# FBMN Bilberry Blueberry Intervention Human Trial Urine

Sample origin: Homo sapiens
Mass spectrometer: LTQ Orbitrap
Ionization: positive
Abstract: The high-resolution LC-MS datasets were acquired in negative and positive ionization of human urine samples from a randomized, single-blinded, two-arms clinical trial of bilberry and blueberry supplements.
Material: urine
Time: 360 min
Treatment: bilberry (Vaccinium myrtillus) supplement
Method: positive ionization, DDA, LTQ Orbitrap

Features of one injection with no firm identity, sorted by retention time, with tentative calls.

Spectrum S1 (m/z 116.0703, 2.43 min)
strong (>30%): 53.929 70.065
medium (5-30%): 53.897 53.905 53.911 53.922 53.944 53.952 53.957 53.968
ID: Best ion formula, uncertain: C5H10NO2+. Much of the strong signal is not assigned to this ion.

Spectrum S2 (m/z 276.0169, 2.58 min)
strong (>30%): 196.060 [C9H10NO4+ (loss of SO3)] 258.006 [C9H8NO6S+ (loss of H2O)]
medium (5-30%): 121.028 [C7H5O2+ (loss of C2H5NO5S)] 128.862 143.036 191.771 200.985 [C7H5O5S+ (loss of C2H5NO2)] 262.750
weak (<5%): 128.839 168.160
ID: [M+H]+ of C9H9NO7S; probably 4-Hydroxyhippuric acid sulfate, O=C(O)CNC(=O)c1cccc(OS(=O)(=O)O)c1 or a near isomer. Likely class: Carboxylic acids and derivatives. (p = 0.79).
Possible structures for C9H9NO7S [M+H]+ (probability): 4-Hydroxyhippuric acid sulfate, O=C(O)CNC(=O)c1cccc(OS(=O)(=O)O)c1, p=46%; O=C(O)CNC(=O)c1ccccc1OS(=O)(=O)O (in silico), p=5%; not listed, p=49%

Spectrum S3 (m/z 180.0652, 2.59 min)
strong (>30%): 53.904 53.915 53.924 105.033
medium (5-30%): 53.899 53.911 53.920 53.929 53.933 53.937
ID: Ion formula C9H10NO3+; adduct and structure open. A better scan would help confirm this. Much of the strong signal is not assigned to this ion.

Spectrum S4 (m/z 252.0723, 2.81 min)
strong (>30%): 136.061 [C5H6N5+ (loss of C4H4O4)] 162.077 [C7H8N5+ (loss of C2H2O4)] 206.067 [C8H8N5O2+ (loss of CH2O2)] 234.061 [C9H8N5O3+ (loss of H2O)]
medium (5-30%): 188.056 [C8H6N5O+ (loss of CH2O2 + H2O)] 192.051 [C7H6N5O2+ (loss of C2H4O2)]
weak (<5%): 143.027
ID: Tentatively 2-(9H-purin-6-ylamino)butanedioic acid, O=C(O)CC(Nc1ncnc2[nH]cnc12)C(=O)O (C9H9N5O4, [M+H]+). Likely class: Carboxylic acids and derivatives. (p = 0.67).
Possible structures for C9H9N5O4 [M+H]+ (probability): 2-(9H-purin-6-ylamino)butanedioic acid, O=C(O)CC(Nc1ncnc2[nH]cnc12)C(=O)O, p=67%; not listed, p=33%

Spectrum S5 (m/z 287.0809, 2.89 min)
strong (>30%): 177.067 [C7H14O3P+ (loss of C2H7O3P)]
medium (5-30%): 70.921 128.836 143.033 262.748 269.060
weak (<5%): 83.049 128.880 128.902 168.159
ID: Best ion formula, uncertain: C9H21O6P2+. A better scan would help confirm this. (p = 0.72).
Possible structures for C9H20O6P2 [M+H]+ (probability): CCC1(COP(C)(=O)OC)COP(C)(=O)OC1, p=24%; not listed, p=76%

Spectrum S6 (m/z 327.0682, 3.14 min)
strong (>30%): 151.036 [C6H8NaO3+ (loss of C6H8O6)]
medium (5-30%): 128.835 128.880 128.926 143.035 191.772 199.021 [C6H8NaO6+ (loss of C6H8O3)] 251.000 262.740 307.684
ID: Best ion formula, uncertain: C12H16NaO9+. A better scan would help confirm this. (p = 0.83)

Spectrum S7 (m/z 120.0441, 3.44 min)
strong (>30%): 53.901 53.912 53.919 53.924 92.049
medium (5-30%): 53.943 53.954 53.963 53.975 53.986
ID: Best ion formula, uncertain: C7H6NO+. A better scan would help confirm this. Much of the strong signal is not assigned to this ion.

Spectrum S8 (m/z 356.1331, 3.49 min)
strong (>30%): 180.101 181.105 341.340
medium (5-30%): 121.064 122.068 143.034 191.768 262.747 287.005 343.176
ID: Mass differences fit C6H8O6 to 180.101.

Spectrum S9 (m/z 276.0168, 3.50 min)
strong (>30%): 196.060 [C9H10NO4+ (loss of SO3)] 258.006 [C9H8NO6S+ (loss of H2O)]
medium (5-30%): 121.028 [C7H5O2+ (loss of C2H5NO5S)] 128.850 143.033 200.985 [C7H5O5S+ (loss of C2H5NO2)] 262.747
ID: [M+H]+ of C9H9NO7S; probably 4-Hydroxyhippuric acid sulfate, O=C(O)CNC(=O)c1cccc(OS(=O)(=O)O)c1 or a near isomer. Likely class: Carboxylic acids and derivatives. (p = 0.80).
Possible structures for C9H9NO7S [M+H]+ (probability): 4-Hydroxyhippuric acid sulfate, O=C(O)CNC(=O)c1cccc(OS(=O)(=O)O)c1, p=30%; O=C(O)CNC(=O)c1ccccc1OS(=O)(=O)O (in silico), p=5%; not listed, p=65%

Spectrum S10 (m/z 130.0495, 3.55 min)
strong (>30%): 84.044 [C4H6NO+ (loss of CH2O2)]
medium (5-30%): 53.896 53.898 53.904 53.909 53.915 53.918 53.931 53.935 53.952
ID: Likely formula C5H7NO3 ([M+H]+, ion C5H8NO3+). Likely class: Carboxylic acids and derivatives. A better scan would help confirm this. (p = 0.73).
Possible structures for C5H7NO3 [M+H]+ (probability): Pyroglutamic acid, O=C1CCC(C(=O)O)N1, p=23%; 4-hydroxy-2,3-dihydro-1H-pyrrole-2-carboxylic acid, O=C(O)C1CC(O)=CN1, p=9%; 3,4-dihydro-2H-1,4-oxazine-3-carboxylic acid, O=C(O)C1COC=CN1, p=8%; not listed, p=60%

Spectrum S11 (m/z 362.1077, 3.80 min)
strong (>30%): 169.049 [C8H9O4+ (loss of C6H11NO6)] 345.081 [C14H17O10+ (loss of NH3)]
medium (5-30%): 143.033 262.753 327.073 341.367 343.186
weak (<5%): 128.834 151.038 [C8H7O3+] 307.679
ID: Likely formula C14H16O10 ([M+NH4]+, ion C14H20NO10+). (p = 0.78)

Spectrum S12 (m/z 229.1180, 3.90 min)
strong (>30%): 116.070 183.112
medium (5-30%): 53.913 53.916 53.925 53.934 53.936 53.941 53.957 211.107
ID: Likely formula C10H16N2O4 ([M+H]+, ion C10H17N2O4+). Much of the strong signal is not assigned to this ion.

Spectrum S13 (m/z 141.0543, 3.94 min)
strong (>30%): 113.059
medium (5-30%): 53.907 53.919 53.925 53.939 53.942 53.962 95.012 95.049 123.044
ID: Ion formula C7H9O3+; adduct and structure open. Much of the strong signal is not assigned to this ion.

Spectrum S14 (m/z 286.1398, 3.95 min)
strong (>30%): 211.107 [C10H15N2O3+ (loss of C2H5NO2)]
medium (5-30%): 70.921 76.915 128.826 128.868 128.887 143.023 173.059 [C11H9O2+ (loss of CH11N3O3)] 262.757 268.131
ID: Likely formula C12H19N3O5 ([M+H]+, ion C12H20N3O5+). A better scan would help confirm this. (p = 0.82)

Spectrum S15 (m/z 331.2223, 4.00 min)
strong (>30%): 100.075 [C5H10NO+] 188.128 [C9H18NO3+ (loss of C7H13NO2)] 202.107 [C9H16NO4+ (loss of C7H15NO)] 272.149 [C13H22NO5+ (loss of C3H9N)]
medium (5-30%): 128.837 128.897 128.948 143.029 192.065 262.756
ID: Best ion formula, uncertain: C16H31N2O5+. (p = 0.57)

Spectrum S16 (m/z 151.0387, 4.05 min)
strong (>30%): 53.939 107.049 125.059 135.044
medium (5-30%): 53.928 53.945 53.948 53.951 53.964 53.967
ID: Ion formula C8H7O3+; adduct and structure open. Much of the strong signal is not assigned to this ion.

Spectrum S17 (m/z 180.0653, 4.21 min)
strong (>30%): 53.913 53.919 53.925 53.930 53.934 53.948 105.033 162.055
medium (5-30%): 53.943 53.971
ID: Ion formula C9H10NO3+; adduct and structure open. A better scan would help confirm this. Much of the strong signal is not assigned to this ion.

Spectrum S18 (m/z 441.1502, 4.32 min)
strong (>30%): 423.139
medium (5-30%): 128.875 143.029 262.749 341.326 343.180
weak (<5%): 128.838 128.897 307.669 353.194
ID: Mass differences fit H2O to 423.139. Tentative formulas, best first: C19H25N2O10+ (31% of fragment height). If right, neutral C19H24N2O10, [M+H]+.

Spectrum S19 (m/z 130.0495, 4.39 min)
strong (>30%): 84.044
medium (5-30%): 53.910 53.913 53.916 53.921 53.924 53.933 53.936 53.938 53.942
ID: Ion formula C5H8NO3+; adduct and structure open. A better scan would help confirm this. Much of the strong signal is not assigned to this ion.

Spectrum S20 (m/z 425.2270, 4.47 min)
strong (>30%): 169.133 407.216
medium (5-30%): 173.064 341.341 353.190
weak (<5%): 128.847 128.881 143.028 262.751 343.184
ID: Mass differences fit H2O to 407.216.

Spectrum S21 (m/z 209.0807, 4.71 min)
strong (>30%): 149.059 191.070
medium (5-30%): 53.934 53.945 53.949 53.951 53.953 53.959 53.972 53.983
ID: Likely formula C11H12O4 ([M+H]+, ion C11H13O4+). Much of the strong signal is not assigned to this ion.

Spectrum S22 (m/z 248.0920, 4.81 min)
strong (>30%): 130.049 [C5H8NO3+ (loss of C8H6O)] 220.096 [C12H14NO3+ (loss of CO)]
medium (5-30%): 84.044 [C4H6NO+ (loss of C9H8O3)] 102.054 [C4H8NO2+ (loss of C9H6O2)] 129.065 136.075 [C8H10NO+ (piece *NC(=O)Cc1ccccc1)] 137.078 220.117
ID: [M+H-H2O]+ of C13H15NO5, probably N-Phenylacetylglutamic acid, O=C(O)CCC(NC(=O)Cc1ccccc1)C(=O)O. (p = 0.70).
Possible structures for C13H15NO5 [M+H-H2O]+ (probability): N-Phenylacetylglutamic acid, O=C(O)CCC(NC(=O)Cc1ccccc1)C(=O)O, p=70%; not listed, p=30%

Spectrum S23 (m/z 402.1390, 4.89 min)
strong (>30%): 209.080 [C11H13O4+ (loss of C6H11NO6)] 367.101 [C17H19O9+ (loss of H2O + NH3)] 385.112 [C17H21O10+ (loss of NH3)]
medium (5-30%): 341.326
weak (<5%): 128.828 128.861 128.871 226.153 262.746 383.820
ID: Likely formula C17H20O10 ([M+NH4]+, ion C17H24NO10+). A better scan would help confirm this. (p = 0.72)

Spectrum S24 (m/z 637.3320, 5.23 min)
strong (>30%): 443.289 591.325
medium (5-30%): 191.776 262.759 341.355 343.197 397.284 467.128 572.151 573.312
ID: Mass differences fit CH2O2 to 591.325. Tentative formulas, best first: C32H49N2O11+ (53% of fragment height). If C32H49N2O11+: fragment formulas: 591.325 C31H47N2O9+, 467.128 C20H23N2O11+, 443.289 C26H39N2O4+, 397.284 C25H37N2O2+.

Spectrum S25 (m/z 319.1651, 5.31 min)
strong (>30%): 130.065 [C9H8N+ (loss of C8H15NO4)] 176.070 [C10H10NO2+ (loss of C7H13NO2)] 260.091 [C14H14NO4+ (loss of C3H9N)]
weak (<5%): 128.857 143.034 144.102 [C7H14NO2+ (loss of C10H9NO2)] 191.769 262.751
ID: Likely formula C17H22N2O4 ([M+H]+, ion C17H23N2O4+). (p = 0.76).
Possible structures for C17H22N2O4 [M+H]+ (probability): C[N+](C)(C)CC(CC(=O)[O-])OC(=O)Cc1c[nH]c2ccccc12, p=49%; not listed, p=51%

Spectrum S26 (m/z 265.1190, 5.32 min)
strong (>30%): 130.049 [C5H8NO3+ (loss of C8H9NO)] 248.091 [C13H14NO4+ (loss of NH3)]
medium (5-30%): 128.868 129.065 [C5H9N2O2+ (loss of C8H8O2)] 147.075 [C5H11N2O3+ (loss of C8H6O)] 165.090 [C10H13O2+ (loss of C3H4N2O2)] 183.101 [C10H15O3+ (loss of C3H2N2O)] 201.111 247.092 247.112
ID: Best ion formula, uncertain: C13H17N2O4+. A better scan would help confirm this. (p = 0.77)

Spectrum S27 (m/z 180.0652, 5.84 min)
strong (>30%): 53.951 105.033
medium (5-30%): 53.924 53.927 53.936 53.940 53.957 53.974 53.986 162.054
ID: Tentatively Hippuric acid, O=C(O)CNC(=O)c1ccccc1 or a related isomer (C9H9NO3, [M+H]+). Much of the strong signal is not assigned to this ion.

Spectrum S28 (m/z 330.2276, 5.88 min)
strong (>30%): 123.116 [C9H15+]
medium (5-30%): 81.070 [C6H9+] 128.868 143.037 151.111 [C10H15O+ (loss of C7H17NO4)] 169.122 [C10H17O2+ (loss of C7H15NO3)] 262.745 271.154 [C14H23O5+ (loss of C3H9N)] 312.254 318.170
ID: Ion formula C17H32NO5+; adduct and structure open. A better scan would help confirm this. (p = 0.96)

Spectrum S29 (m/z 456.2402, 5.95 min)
strong (>30%): 299.200 [C20H27O2+ (loss of C3H11NO4S)] 317.210 [C20H29O3+ (loss of C3H9NO3S)] 333.188 [C20H29O2S+ (loss of C3H9NO4)] 341.335 351.198 [C20H31O3S+ (loss of C3H7NO3)] 438.230 [C23H36NO5S+ (loss of H2O)]
medium (5-30%): 263.180 [C20H23+ (loss of C3H15NO6S)] 273.184 [C18H25O2+ (loss of C5H13NO4S)] 281.189 [C20H25O+ (loss of C3H13NO5S)] 439.212
ID: Likely formula C23H37NO6S ([M+H]+, ion C23H38NO6S+). (p = 0.75)

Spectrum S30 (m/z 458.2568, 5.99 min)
strong (>30%): 247.132 [C15H19O3+] 265.143 [C15H21O4+ (loss of C8H19NO2S)] 301.216 [C20H29O2+ (loss of C3H11NO4S)] 341.364 440.244 [C23H38NO5S+ (loss of H2O)]
medium (5-30%): 128.873 151.075 [C9H11O2+] 283.205 [C20H27O+ (loss of C3H13NO5S)] 319.226 [C20H31O3+ (loss of C3H9NO3S)] 335.202 [C20H31O2S+ (loss of C3H9NO4)]
ID: Best ion formula, uncertain: C23H40NO6S+. (p = 0.67).
Possible structures for C23H39NO6S [M+H]+ (probability): eLTB3, CCCCCC=CCC(O)CC=CC=CC(SCC(N)C(=O)O)C(O)CCCC(=O)O, p=8%; CCCCCC(O)C=CC1C(SCC(N)C(=O)O)CC(=O)C1CCCCCCC(=O)O (in silico), p=5%; not listed, p=87%

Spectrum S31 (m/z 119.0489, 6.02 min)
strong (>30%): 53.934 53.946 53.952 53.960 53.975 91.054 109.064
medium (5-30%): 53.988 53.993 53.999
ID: Ion formula C8H7O+; adduct and structure open. A better scan would help confirm this. Much of the strong signal is not assigned to this ion.

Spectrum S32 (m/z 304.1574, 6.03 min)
strong (>30%): 287.130 [C14H23O4S+ (loss of NH3)]
medium (5-30%): 70.921 128.862 128.926 128.947 143.033 192.767 209.117 [C12H17O3+ (loss of C2H9NOS)] 241.090 262.748
ID: Best ion formula, uncertain: C14H26NO4S+. (p = 0.79)

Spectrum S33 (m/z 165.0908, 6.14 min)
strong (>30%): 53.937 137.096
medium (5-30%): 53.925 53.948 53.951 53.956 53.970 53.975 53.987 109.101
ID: Likely formula C10H12O2 ([M+H]+, ion C10H13O2+). Much of the strong signal is not assigned to this ion.

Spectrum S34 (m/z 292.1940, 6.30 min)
strong (>30%): 257.156 [C14H25O2S+ (loss of H2O + NH3)] 275.167 [C14H27O3S+ (loss of NH3)]
medium (5-30%): 128.831 128.874 143.028 203.070 229.125 [C12H21O2S+ (loss of C2H9NO)] 232.097 246.113 274.107
ID: Best ion formula, uncertain: C14H30NO3S+. A better scan would help confirm this. (p = 0.78)
